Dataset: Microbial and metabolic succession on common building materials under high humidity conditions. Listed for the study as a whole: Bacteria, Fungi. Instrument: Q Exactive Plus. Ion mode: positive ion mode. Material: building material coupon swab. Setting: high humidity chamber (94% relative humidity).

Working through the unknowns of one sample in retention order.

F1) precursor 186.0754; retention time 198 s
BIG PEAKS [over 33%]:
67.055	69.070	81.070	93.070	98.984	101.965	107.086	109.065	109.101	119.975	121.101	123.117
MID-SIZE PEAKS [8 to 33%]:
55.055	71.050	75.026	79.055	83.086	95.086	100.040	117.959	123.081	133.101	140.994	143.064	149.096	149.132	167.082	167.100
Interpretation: Tentative composition C8H12NO4+.

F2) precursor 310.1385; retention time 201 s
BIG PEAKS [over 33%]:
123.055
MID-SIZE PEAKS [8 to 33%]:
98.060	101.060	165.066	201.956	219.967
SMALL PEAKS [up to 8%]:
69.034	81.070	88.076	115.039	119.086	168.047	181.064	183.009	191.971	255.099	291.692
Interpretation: Tentative composition C14H20N3O5+. Confidence 0.77.
Assigned peaks: m/z 181.064 C13H9O+ loss of CH11N3O4 | m/z 165.066 C8H9N2O2+ loss of C6H11NO3 | m/z 123.055 C6H7N2O+ loss of C8H13NO4 | m/z 119.086 C9H11+ loss of C5H9N3O5 | m/z 101.060 C5H9O2+ | m/z 98.060 C5H8NO+ | m/z 88.076 C4H10NO+ | m/z 81.070 C6H9+ | m/z 69.034 C4H5O+

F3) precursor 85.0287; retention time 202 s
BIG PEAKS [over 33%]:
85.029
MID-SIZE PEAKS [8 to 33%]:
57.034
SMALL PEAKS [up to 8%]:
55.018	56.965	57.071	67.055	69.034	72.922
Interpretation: C4H5O2+; most likely C4H4O2 as [M+H]+. No structure assigned. Confidence 0.81.
Assigned peaks: m/z 85.029 precursor | m/z 57.034 C3H5O+ loss of CO | m/z 55.018 C3H3O+ loss of CH2O

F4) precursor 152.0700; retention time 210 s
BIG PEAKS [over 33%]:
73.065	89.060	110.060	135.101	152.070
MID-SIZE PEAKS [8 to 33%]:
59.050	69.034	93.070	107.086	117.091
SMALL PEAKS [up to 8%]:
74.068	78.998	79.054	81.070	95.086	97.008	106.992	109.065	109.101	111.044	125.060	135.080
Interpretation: Composition C8H10NO2+; not identified further.

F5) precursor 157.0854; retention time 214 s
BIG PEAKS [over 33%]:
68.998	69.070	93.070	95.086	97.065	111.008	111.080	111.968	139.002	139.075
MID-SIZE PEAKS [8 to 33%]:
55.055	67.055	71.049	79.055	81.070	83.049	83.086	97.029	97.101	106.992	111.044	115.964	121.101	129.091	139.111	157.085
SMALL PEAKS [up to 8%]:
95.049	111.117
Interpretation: C8H13O3+; most likely C8H12O3 as [M+H]+. No structure assigned. Confidence 0.88.
Assigned peaks: m/z 157.085 precursor | m/z 139.075 C8H11O2+ loss of H2O | m/z 129.091 C7H13O2+ loss of CO | m/z 111.080 C7H11O+ loss of CH2O2 | m/z 111.044 C6H7O2+ loss of C2H6O | m/z 97.065 C6H9O+ loss of C2H4O2 | m/z 97.029 C5H5O2+ loss of C3H8O | m/z 95.086 C7H11+ loss of CH2O3 | m/z 95.049 C6H7O+ loss of C2H6O2 | m/z 93.070 C7H9+ loss of CH2O2 + H2O | m/z 83.086 C6H11+ loss of C2H2O3 | m/z 83.049 C5H7O+ loss of C3H6O2 | m/z 81.070 C6H9+ loss of C2H4O3 | m/z 79.055 C6H7+ loss of C2H6O3 | m/z 71.049 C4H7O+ loss of C4H6O2 | m/z 69.070 C5H9+ loss of C3H4O3 | m/z 68.998 C3HO2+ loss of C5H12O | m/z 67.055 C5H7+ loss of C3H6O3 | m/z 55.055 C4H7+ loss of C4H6O3

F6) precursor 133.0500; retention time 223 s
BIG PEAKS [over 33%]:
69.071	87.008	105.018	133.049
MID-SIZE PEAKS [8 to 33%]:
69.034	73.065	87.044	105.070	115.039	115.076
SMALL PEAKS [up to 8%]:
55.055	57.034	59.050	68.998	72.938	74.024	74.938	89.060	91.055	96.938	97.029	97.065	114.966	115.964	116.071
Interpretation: C5H9O4+; most likely C5H8O4 as [M+H]+. No structure assigned. Confidence 0.86.
Assigned peaks: m/z 133.049 precursor | m/z 115.039 C5H7O3+ loss of H2O | m/z 105.018 C3H5O4+ loss of C2H4 | m/z 97.029 C5H5O2+ loss of 2 H2O | m/z 89.060 C4H9O2+ loss of CO2 | m/z 87.044 C4H7O2+ loss of CH2O2 | m/z 87.008 C3H3O3+ loss of C2H6O | m/z 69.034 C4H5O+ loss of CH2O2 + H2O | m/z 59.050 C3H7O+ loss of C2H2O3 | m/z 55.055 C4H7+ loss of CH2O4

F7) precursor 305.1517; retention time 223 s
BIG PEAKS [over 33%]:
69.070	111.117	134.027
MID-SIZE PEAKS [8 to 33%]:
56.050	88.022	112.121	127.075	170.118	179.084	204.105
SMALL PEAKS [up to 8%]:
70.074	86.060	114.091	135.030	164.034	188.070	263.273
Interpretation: Tentative composition C13H25N2O4S+. Confidence 0.56.
Assigned peaks: m/z 204.105 C9H18NO2S+ loss of C4H7NO2 | m/z 179.084 C6H15N2O2S+ loss of C7H10O2 | m/z 170.118 C9H16NO2+ loss of C4H9NO2S | m/z 134.027 C4H8NO2S+ loss of C9H17NO2 | m/z 127.075 C7H11O2+ loss of C6H14N2O2S | m/z 111.117 C8H15+ loss of C5H10N2O4S | m/z 88.022 C3H6NS+ | m/z 69.070 C5H9+ | m/z 56.050 C3H6N+

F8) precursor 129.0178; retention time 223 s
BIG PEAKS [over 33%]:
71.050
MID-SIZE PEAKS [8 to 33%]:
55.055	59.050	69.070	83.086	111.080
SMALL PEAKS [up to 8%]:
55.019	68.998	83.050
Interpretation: Tentative composition C5H5O4+. This scan alone may not settle the call. Much of the strong signal is not assigned to this ion.

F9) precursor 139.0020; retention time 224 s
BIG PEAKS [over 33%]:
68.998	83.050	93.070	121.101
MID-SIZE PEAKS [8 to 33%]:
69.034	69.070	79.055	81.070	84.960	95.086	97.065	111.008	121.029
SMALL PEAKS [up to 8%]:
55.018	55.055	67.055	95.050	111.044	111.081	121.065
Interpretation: Tentative composition C6H3O4+. This scan alone may not settle the call. Much of the strong signal is not assigned to this ion.

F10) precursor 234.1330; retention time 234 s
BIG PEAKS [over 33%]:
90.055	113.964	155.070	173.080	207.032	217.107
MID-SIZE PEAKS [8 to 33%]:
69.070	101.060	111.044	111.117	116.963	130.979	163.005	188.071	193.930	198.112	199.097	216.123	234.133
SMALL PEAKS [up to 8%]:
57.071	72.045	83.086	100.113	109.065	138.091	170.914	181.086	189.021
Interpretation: C10H20NO5+; most likely C10H19NO5 as [M+H]+. No structure assigned. Confidence 0.73.
Assigned peaks: m/z 234.133 precursor | m/z 217.107 C10H17O5+ loss of NH3 | m/z 216.123 C10H18NO4+ loss of H2O | m/z 199.097 C10H15O4+ loss of H2O + NH3 | m/z 198.112 C10H16NO3+ loss of 2 H2O | m/z 181.086 C10H13O3+ loss of 2 H2O + NH3 | m/z 173.080 C8H13O4+ loss of C2H7NO | m/z 155.070 C8H11O3+ loss of C2H9NO2 | m/z 138.091 C8H12NO+ loss of C2H8O4 | m/z 111.117 C8H15+ loss of C2H5NO5 | m/z 111.044 C6H7O2+ loss of C4H13NO3 | m/z 109.065 C7H9O+ loss of C3H11NO4 | m/z 101.060 C5H9O2+ loss of C5H11NO3 | m/z 100.113 C6H14N+ loss of C4H6O5 | m/z 90.055 C3H8NO2+ loss of C7H12O3 | m/z 83.086 C6H11+ loss of C4H9NO5 | m/z 72.045 C3H6NO+ loss of C7H14O4 | m/z 69.070 C5H9+ loss of C5H11NO5 | m/z 57.071 C4H9+ loss of C6H11NO5

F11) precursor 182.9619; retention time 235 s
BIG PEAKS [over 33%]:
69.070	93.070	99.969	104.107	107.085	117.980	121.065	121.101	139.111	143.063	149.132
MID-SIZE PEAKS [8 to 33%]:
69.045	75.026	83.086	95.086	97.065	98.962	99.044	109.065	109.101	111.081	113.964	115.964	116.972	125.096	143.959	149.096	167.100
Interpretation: No formula scored well. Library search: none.

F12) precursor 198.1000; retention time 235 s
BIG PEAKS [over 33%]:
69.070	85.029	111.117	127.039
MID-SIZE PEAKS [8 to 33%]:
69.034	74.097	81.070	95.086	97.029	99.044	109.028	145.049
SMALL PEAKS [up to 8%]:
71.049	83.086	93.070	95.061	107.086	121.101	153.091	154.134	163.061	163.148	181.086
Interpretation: Small ions: 127.039 C6H7O3+, 95.086 C7H11+, 81.070 C6H9+, 74.097 C4H12N+, 69.070 C5H9+. No formula scored well. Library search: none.

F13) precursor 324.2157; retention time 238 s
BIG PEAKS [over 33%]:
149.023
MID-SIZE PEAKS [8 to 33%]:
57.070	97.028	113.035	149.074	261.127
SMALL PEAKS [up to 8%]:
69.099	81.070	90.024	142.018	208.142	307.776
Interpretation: [M+NH4]+ of C18H26O4; a weak lead is Dipentyl phthalate, CCCCCOC(=O)c1ccccc1C(=O)OCCCCC or something close to it. This scan alone may not settle the call. Confidence 0.57.
Assigned peaks: m/z 149.023 C8H5O3+ loss of C10H25NO | m/z 97.028 C5H5O2+ | m/z 81.070 C6H9+ | m/z 57.070 C4H9+
Structure candidates for C18H26O4 [M+NH4]+, most likely first: 0.57 Dipentyl phthalate, CCCCCOC(=O)c1ccccc1C(=O)OCCCCC | 0.03 Decyl hydrogen phthalate, CCCCCCCCCCOC(=O)c1ccccc1C(=O)O | 0.40 none of these

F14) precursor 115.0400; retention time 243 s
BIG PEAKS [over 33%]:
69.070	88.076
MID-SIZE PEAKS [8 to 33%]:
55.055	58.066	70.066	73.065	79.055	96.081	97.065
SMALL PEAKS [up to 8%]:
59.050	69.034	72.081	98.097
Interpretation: Small ions: 55.055 C4H7+. No formula scored well. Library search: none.

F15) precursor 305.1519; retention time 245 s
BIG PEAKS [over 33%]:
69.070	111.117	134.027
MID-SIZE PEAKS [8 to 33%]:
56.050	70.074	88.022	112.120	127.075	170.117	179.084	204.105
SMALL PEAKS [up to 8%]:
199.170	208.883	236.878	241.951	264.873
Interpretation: Tentative composition C13H25N2O4S+. Confidence 0.56.
Assigned peaks: m/z 204.105 C9H18NO2S+ loss of C4H7NO2 | m/z 179.084 C6H15N2O2S+ loss of C7H10O2 | m/z 170.117 C9H16NO2+ loss of C4H9NO2S | m/z 134.027 C4H8NO2S+ loss of C9H17NO2 | m/z 127.075 C7H11O2+ loss of C6H14N2O2S | m/z 111.117 C8H15+ loss of C5H10N2O4S | m/z 88.022 C3H6NS+ | m/z 69.070 C5H9+ | m/z 56.050 C3H6N+

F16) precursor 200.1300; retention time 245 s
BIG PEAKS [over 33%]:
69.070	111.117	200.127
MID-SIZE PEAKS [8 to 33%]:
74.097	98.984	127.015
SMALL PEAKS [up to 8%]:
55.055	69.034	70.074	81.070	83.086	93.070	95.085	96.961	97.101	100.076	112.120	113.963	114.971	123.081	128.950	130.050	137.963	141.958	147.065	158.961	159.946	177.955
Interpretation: Small ions: 111.117 C8H15+, 95.085 C7H11+, 81.070 C6H9+, 74.097 C4H12N+, 69.070 C5H9+. No formula scored well. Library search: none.

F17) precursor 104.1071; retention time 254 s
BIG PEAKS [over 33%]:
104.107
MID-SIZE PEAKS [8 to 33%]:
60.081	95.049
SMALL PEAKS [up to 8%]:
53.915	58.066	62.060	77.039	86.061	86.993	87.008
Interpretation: Tentative composition C5H14NO+.

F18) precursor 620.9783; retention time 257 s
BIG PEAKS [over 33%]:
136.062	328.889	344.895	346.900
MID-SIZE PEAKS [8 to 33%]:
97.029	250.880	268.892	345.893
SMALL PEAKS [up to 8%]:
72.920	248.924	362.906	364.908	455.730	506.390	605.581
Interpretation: Reads as inorganic or metal-containing ion. Confidence 0.80.

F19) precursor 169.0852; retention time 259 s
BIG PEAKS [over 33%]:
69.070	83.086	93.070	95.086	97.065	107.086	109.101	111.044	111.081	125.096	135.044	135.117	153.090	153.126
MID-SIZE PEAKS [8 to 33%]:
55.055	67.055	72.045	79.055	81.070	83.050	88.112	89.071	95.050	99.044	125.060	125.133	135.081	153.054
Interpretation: C9H13O3+; most likely C9H12O3 as [M+H]+. No structure assigned. Confidence 0.74.
Assigned peaks: m/z 153.054 C8H9O3+ loss of CH4 | m/z 135.044 C8H7O2+ loss of CH6O | m/z 125.096 C8H13O+ loss of CO2 | m/z 125.060 C7H9O2+ loss of C2H4O | m/z 111.081 C7H11O+ loss of C2H2O2 | m/z 111.044 C6H7O2+ loss of C3H6O | m/z 107.086 C8H11+ loss of CH2O3 | m/z 99.044 C5H7O2+ loss of C4H6O | m/z 97.065 C6H9O+ loss of C3H4O2 | m/z 95.086 C7H11+ loss of C2H2O3 | m/z 95.050 C6H7O+ loss of C3H6O2 | m/z 93.070 C7H9+ loss of C2H4O3 | m/z 83.086 C6H11+ loss of C3H2O3 | m/z 83.050 C5H7O+ loss of C4H6O2 | m/z 81.070 C6H9+ loss of C3H4O3 | m/z 79.055 C6H7+ loss of C3H6O3 | m/z 69.070 C5H9+ loss of C4H4O3 | m/z 67.055 C5H7+ loss of C4H6O3 | m/z 55.055 C4H7+ loss of C5H6O3
